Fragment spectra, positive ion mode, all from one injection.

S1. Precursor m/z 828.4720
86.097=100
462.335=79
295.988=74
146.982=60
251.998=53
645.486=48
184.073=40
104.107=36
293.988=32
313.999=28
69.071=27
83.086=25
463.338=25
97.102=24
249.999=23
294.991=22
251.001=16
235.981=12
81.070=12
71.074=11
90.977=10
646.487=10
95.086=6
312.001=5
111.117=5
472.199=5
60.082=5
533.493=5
Small ions: 111.117 C8H15+, 104.107 C5H14NO+, 97.102 C7H13+, 95.086 C7H11+, 86.097 C5H12N+, 83.086 C6H11+, 81.070 C6H9+, 69.071 C5H9+. Often a marker: 104.107 (choline); isomers are possible. Formula: undetermined. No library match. Eluted at 3826 s.

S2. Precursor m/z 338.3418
300.869=100
270.877=78
95.086=60 = C7H11+
135.117=60 = C10H15+
97.102=60 = C7H13+
60.082=58 = C3H10N+
83.086=58 = C6H11+
109.102=49 = C8H13+
69.071=48 = C5H9+
256.879=48
57.071=48 = C4H9+
81.071=46 = C6H9+
338.341=40 = precursor
298.857=38
59.050=33 = C3H7O+
71.086=32 = C5H11+
278.209=32
306.240=31
111.117=29 = C8H15+
121.102=29 = C9H13+
277.194=29
114.092=29 = C6H12NO+
303.304=28
101.060=27
85.102=26 = C6H13+
107.086=24 = C8H11+
217.084=24
123.117=23 = C9H15+
The ion is C22H44NO+. Confidence 0.99. Eluted at 3827 s.

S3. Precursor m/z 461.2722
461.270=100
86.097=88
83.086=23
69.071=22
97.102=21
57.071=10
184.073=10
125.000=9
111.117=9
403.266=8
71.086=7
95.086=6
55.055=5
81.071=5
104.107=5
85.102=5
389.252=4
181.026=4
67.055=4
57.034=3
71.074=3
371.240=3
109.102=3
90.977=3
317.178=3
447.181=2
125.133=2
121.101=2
Small ions: 111.117 C8H15+, 104.107 C5H14NO+, 97.102 C7H13+, 95.086 C7H11+, 86.097 C5H12N+, 85.102 C6H13+, 83.086 C6H11+, 81.071 C6H9+, 71.086 C5H11+, 69.071 C5H9+. Formula: undetermined. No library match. Eluted at 3829 s.

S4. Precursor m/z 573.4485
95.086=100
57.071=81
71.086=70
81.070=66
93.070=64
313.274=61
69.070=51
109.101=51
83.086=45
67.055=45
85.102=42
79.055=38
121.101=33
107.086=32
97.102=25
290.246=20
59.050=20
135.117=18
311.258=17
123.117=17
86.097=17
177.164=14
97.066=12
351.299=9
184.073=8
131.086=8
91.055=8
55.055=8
Small ions: 135.117 C10H15+, 131.086 C10H11+, 123.117 C9H15+, 121.101 C9H13+, 109.101 C8H13+, 107.086 C8H11+, 97.102 C7H13+, 97.066 C6H9O+, 95.086 C7H11+, 93.070 C7H9+, 91.055 C7H7+, 86.097 C5H12N+, 85.102 C6H13+, 83.086 C6H11+, 81.070 C6H9+, 79.055 C6H7+, 71.086 C5H11+, 69.070 C5H9+, 67.055 C5H7+, 59.050 C3H7O+, 55.055 C4H7+. Formula: undetermined. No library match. Eluted at 3829 s.

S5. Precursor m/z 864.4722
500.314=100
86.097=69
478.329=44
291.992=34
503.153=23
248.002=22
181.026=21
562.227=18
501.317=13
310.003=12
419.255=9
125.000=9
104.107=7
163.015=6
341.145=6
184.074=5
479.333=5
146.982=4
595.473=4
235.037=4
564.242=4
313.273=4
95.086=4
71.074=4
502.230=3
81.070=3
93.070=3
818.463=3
Small ions: 104.107 C5H14NO+, 86.097 C5H12N+. Formula: undetermined. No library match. Eluted at 3831 s.

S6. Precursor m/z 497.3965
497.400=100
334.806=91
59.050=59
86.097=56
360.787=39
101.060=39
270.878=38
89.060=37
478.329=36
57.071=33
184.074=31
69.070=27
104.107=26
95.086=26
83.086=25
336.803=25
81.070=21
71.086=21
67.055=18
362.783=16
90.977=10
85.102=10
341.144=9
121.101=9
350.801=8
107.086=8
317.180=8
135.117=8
Small ions: 135.117 C10H15+, 121.101 C9H13+, 107.086 C8H11+, 104.107 C5H14NO+, 101.060 C5H9O2+, 95.086 C7H11+, 89.060 C4H9O2+, 86.097 C5H12N+, 85.102 C6H13+, 83.086 C6H11+, 81.070 C6H9+, 71.086 C5H11+, 69.070 C5H9+, 67.055 C5H7+. Often a marker: 104.107 (choline), 89.060 (polyethylene glycol unit); isomers are possible. Formula: undetermined. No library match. Eluted at 3834 s.

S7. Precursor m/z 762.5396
146.982=100 = C2H5NaO4P+
86.097=69 = C5H12N+
579.475=61
83.086=44 = C6H11+
97.102=41 = C7H13+
69.071=38 = C5H9+
703.467=28 = C39H69NaO7P+ loss of C3H9N
184.073=24
557.493=21
57.071=18 = C4H9+
111.117=18 = C8H15+
71.086=15 = C5H11+
95.086=12 = C7H11+
81.070=11 = C6H9+
55.055=10 = C4H7+
580.478=10
85.102=9 = C6H13+
104.107=9 = C5H14NO+
109.102=8 = C8H13+
66.983=8
500.315=8 = C26H47NO6P+
67.055=8 = C5H7+
57.034=7 = C3H5O+
704.465=6 = C38H68NNaO7P+ loss of C4H10
71.073=6
478.329=5 = C22H50NNaO6P+
125.133=5 = C9H17+
107.086=5 = C8H11+
C42H78NNaO7P+; most likely C42H78NO7P as [M+Na]+. No structure assigned. Likely class: Glycerophospholipids. Confidence 0.85. Eluted at 3836 s.

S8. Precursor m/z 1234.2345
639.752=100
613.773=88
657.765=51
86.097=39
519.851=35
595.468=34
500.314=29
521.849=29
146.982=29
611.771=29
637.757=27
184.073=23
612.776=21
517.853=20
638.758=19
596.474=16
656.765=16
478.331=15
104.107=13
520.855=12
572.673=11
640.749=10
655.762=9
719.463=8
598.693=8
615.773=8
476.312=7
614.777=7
Small ions: 104.107 C5H14NO+, 86.097 C5H12N+. Formula: undetermined. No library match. Eluted at 3842 s.

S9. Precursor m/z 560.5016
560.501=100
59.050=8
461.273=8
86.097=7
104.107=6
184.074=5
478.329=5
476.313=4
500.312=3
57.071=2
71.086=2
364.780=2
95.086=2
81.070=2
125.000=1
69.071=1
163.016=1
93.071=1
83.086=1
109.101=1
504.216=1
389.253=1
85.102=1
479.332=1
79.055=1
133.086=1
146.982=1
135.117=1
Small ions: 135.117 C10H15+, 109.101 C8H13+, 104.107 C5H14NO+, 95.086 C7H11+, 93.071 C7H9+, 86.097 C5H12N+, 85.102 C6H13+, 83.086 C6H11+, 81.070 C6H9+, 79.055 C6H7+, 71.086 C5H11+, 59.050 C3H7O+, 57.071 C4H9+. Often a marker: 104.107 (choline); isomers are possible. Formula: undetermined. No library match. Eluted at 3856 s.

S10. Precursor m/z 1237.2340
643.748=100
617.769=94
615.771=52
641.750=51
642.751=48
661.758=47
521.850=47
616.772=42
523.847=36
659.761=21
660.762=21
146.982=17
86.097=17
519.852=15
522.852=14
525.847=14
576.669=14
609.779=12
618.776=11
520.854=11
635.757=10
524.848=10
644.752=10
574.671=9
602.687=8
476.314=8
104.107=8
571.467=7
Small ions: 104.107 C5H14NO+, 86.097 C5H12N+. Formula: undetermined. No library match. Eluted at 3863 s.

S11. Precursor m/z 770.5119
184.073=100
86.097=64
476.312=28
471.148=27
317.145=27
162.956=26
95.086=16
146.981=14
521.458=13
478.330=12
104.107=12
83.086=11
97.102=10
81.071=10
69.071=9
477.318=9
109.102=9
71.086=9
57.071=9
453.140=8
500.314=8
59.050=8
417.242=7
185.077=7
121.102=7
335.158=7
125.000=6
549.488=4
Small ions: 121.102 C9H13+, 109.102 C8H13+, 104.107 C5H14NO+, 97.102 C7H13+, 95.086 C7H11+, 86.097 C5H12N+, 83.086 C6H11+, 81.071 C6H9+, 71.086 C5H11+, 69.071 C5H9+. Formula: undetermined. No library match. Eluted at 3870 s.

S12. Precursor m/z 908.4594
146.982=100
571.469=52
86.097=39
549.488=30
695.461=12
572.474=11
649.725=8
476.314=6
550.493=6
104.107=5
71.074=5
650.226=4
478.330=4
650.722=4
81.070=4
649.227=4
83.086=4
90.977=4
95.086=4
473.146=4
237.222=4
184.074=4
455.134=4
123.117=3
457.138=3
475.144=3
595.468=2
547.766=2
Small ions: 104.107 C5H14NO+, 86.097 C5H12N+. Formula: undetermined. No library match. Eluted at 3884 s.

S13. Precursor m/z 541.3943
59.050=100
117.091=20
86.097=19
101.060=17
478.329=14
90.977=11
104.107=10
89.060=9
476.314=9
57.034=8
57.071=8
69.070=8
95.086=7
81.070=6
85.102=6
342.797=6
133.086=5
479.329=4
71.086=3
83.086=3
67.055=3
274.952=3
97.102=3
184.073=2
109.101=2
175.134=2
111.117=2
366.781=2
Small ions: 117.091 C6H13O2+, 104.107 C5H14NO+, 101.060 C5H9O2+, 95.086 C7H11+, 89.060 C4H9O2+, 86.097 C5H12N+, 85.102 C6H13+, 81.070 C6H9+, 69.070 C5H9+, 57.071 C4H9+, 57.034 C3H5O+. Formula: undetermined. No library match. Eluted at 3885 s.

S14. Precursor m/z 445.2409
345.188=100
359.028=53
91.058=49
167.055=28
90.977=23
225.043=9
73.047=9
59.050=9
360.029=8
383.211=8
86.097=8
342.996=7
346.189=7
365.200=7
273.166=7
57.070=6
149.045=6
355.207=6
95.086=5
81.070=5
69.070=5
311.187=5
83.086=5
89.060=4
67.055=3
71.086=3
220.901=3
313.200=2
Small ions: 86.097 C5H12N+, 59.050 C3H7O+, 57.070 C4H9+. Formula: undetermined. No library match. Eluted at 3892 s.

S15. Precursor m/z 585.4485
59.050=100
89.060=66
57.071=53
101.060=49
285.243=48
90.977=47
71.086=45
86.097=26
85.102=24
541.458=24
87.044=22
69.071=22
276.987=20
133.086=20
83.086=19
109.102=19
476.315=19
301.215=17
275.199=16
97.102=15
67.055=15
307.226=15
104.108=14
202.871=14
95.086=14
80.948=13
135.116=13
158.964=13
Small ions: 133.086 C6H13O3+, 109.102 C8H13+, 104.108 C5H14NO+, 101.060 C5H9O2+, 97.102 C7H13+, 95.086 C7H11+, 89.060 C4H9O2+, 87.044 C4H7O2+, 86.097 C5H12N+, 85.102 C6H13+, 83.086 C6H11+, 71.086 C5H11+, 69.071 C5H9+, 67.055 C5H7+, 59.050 C3H7O+, 57.071 C4H9+. Often a marker: 133.086 (polyethylene glycol unit), 89.060 (polyethylene glycol unit), 86.097 (leucine or isoleucine immonium); isomers are possible. Formula: undetermined. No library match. Eluted at 3899 s.

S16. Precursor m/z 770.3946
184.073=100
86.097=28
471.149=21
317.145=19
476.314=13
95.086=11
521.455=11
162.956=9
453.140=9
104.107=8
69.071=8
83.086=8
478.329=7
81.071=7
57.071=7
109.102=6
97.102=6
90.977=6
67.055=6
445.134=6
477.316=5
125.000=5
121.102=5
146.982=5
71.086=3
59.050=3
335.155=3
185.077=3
Small ions: 109.102 C8H13+, 104.107 C5H14NO+, 97.102 C7H13+, 95.086 C7H11+, 86.097 C5H12N+, 83.086 C6H11+, 81.071 C6H9+, 69.071 C5H9+, 67.055 C5H7+, 57.071 C4H9+. Formula: undetermined. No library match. Eluted at 3902 s.

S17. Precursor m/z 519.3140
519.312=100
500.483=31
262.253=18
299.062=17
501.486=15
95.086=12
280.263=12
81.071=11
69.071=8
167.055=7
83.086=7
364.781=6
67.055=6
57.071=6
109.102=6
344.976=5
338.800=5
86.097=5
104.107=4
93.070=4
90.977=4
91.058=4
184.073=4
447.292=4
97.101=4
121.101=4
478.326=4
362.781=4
Small ions: 121.101 C9H13+, 109.102 C8H13+, 104.107 C5H14NO+, 97.101 C7H13+, 95.086 C7H11+, 93.070 C7H9+, 86.097 C5H12N+, 83.086 C6H11+, 81.071 C6H9+, 69.071 C5H9+, 67.055 C5H7+. Formula: undetermined. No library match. Eluted at 3912 s.

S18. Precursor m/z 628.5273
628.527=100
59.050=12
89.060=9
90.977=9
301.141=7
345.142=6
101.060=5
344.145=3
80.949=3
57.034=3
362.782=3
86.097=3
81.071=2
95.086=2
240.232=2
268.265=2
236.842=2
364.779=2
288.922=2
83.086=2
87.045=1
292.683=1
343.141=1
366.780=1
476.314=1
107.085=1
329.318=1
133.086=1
Small ions: 107.085 C8H11+, 101.060 C5H9O2+, 95.086 C7H11+, 89.060 C4H9O2+, 87.045 C4H7O2+, 86.097 C5H12N+, 83.086 C6H11+, 81.071 C6H9+, 59.050 C3H7O+. Often a marker: 89.060 (polyethylene glycol unit), 86.097 (leucine or isoleucine immonium); isomers are possible. Formula: undetermined. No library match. Eluted at 3917 s.

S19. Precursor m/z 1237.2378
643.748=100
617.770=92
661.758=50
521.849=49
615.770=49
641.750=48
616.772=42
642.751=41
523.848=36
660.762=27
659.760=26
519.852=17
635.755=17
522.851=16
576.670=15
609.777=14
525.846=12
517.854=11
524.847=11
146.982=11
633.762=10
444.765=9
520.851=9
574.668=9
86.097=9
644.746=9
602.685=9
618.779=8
Small ions: 86.097 C5H12N+. Formula: undetermined. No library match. Eluted at 3918 s.

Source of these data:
Species: Bathymodiolus azoricus
Mass spectrometer: Q Exactive
Preparation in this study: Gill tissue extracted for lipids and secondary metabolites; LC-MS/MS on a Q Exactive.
Material: gill tissue
Dataset: Bathymodiolus comp
Keywords: metabolomics
